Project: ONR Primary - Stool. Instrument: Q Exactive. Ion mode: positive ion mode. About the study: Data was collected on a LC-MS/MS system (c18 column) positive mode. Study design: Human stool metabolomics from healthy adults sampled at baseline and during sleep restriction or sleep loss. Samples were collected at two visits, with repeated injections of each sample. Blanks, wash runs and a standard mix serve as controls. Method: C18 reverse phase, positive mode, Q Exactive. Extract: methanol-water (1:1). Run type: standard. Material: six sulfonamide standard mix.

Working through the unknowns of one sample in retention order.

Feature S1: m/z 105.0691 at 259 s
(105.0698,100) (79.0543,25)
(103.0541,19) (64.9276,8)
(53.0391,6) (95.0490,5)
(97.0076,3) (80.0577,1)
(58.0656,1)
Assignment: Ion formula C8H9+; adduct and structure open.

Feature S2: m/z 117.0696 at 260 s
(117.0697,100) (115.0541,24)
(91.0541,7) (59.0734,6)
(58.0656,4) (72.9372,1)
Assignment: Ion formula C9H9+; adduct and structure open.

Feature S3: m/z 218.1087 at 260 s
(218.1089,100)[C12H13FN3+ precursor] (203.0851,25)[C11H10FN3+•]
(202.0778,2)[C11H9FN3+ loss of CH4] (174.1811,1)
(69.9865,1) (53.0755,1)
Assignment: Best ion formula, uncertain: C12H13FN3+. Estimated probability 0.62.

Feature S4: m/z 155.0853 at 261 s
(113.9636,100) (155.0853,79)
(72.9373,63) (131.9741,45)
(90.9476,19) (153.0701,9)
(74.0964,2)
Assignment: Best ion formula, uncertain: C12H11+. Possibly formed in the source. Much of the strong signal is not assigned to this ion.

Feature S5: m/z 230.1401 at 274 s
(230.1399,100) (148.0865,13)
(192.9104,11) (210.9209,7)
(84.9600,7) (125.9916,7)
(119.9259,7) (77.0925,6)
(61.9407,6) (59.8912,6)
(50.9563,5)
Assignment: Best ion formula, uncertain: C12H16N5+. A better scan would help confirm this.

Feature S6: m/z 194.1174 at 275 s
(194.1174,100)[C11H16NO2+ precursor] (135.0439,61)[C8H7O2+ loss of C3H9N]
(58.0655,19)[C3H8N+] (71.9520,4)
(107.0492,2) (111.9688,2)
(64.9777,1)
Assignment: Likely formula C11H16NO2 ([M]+, ion C11H16NO2+). Estimated probability 0.88.
Possible structures for C11H16NO2 [M]+ (probability): (4-carboxyphenyl)methyl-trimethylazanium, C[N+](C)(C)Cc1ccc(C(=O)O)cc1 0.54 | (3-carboxyphenyl)methyl-trimethylazanium, C[N+](C)(C)Cc1cccc(C(=O)O)c1 0.06 | something else 0.40

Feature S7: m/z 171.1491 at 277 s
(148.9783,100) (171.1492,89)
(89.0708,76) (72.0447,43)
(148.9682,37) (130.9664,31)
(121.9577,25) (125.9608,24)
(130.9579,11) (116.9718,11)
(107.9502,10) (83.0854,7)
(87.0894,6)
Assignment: Likely formula C9H18N2O ([M+H]+, ion C9H19N2O+). Much of the strong signal is not assigned to this ion.

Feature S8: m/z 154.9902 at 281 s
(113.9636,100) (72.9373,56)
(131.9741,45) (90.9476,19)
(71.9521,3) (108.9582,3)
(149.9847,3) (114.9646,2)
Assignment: Likely inorganic or metal-containing ion. Estimated probability 0.80.

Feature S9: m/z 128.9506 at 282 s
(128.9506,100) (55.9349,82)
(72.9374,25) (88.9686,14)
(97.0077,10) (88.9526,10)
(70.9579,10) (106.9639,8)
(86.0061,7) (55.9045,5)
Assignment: Likely inorganic or metal-containing ion. Estimated probability 0.80.

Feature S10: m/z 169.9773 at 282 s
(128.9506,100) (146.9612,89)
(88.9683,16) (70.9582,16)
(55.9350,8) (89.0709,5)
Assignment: Likely inorganic or metal-containing ion. Estimated probability 0.80.

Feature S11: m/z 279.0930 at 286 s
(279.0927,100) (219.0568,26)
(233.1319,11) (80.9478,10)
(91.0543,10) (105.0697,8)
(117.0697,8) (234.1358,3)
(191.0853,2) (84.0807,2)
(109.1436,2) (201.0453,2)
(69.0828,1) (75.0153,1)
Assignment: Best ion formula, uncertain: C18H16OP+.

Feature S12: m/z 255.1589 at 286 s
(195.1376,100)[C12H19O2+ loss of C2H4O2] (232.9284,24)
(109.1011,12)[C8H13+] (255.1588,9)[C14H23O4+ precursor]
(151.1481,9)[C11H19+] (250.9384,8)
(149.1322,8)[C11H17+] (139.0750,7)[C8H11O2+]
(193.1575,6) (191.1427,6)[C13H19O+ loss of CH2O2 + H2O]
(186.9202,6) (57.0704,5)[C4H9+]
(223.8633,5) (204.9333,5)
Assignment: Likely formula C14H22O4 ([M+H]+, ion C14H23O4+). Estimated probability 0.89.

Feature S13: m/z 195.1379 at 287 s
(109.1011,100)[C8H13+ loss of C4H6O2] (57.0703,79)[C4H9+]
(113.9636,56) (149.1324,56)[C11H17+ loss of CH2O2]
(167.1429,52)[C11H19O+ loss of CO] (111.0803,47)[C7H11O+ loss of C5H8O]
(95.0854,41)[C7H11+] (135.0438,41)
(131.9740,33) (125.0961,32)[C8H13O+ loss of C4H6O]
(139.0751,31)[C8H11O2+ loss of C4H8] (195.1347,24)
(151.1482,19)[C11H19+ loss of CO2] (107.0855,18)[C8H11+ loss of C4H8O2]
Assignment: Likely formula C12H18O2 ([M+H]+, ion C12H19O2+). Estimated probability 0.73.

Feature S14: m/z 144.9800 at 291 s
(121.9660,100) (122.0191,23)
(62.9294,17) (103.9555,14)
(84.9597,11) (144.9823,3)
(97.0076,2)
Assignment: Likely inorganic or metal-containing ion. Estimated probability 0.80.

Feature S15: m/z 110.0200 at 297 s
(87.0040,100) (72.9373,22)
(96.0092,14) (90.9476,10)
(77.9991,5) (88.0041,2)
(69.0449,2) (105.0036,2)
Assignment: Reads as magnesium adduct ion (MgC2H4N3O+). Estimated probability 0.92.
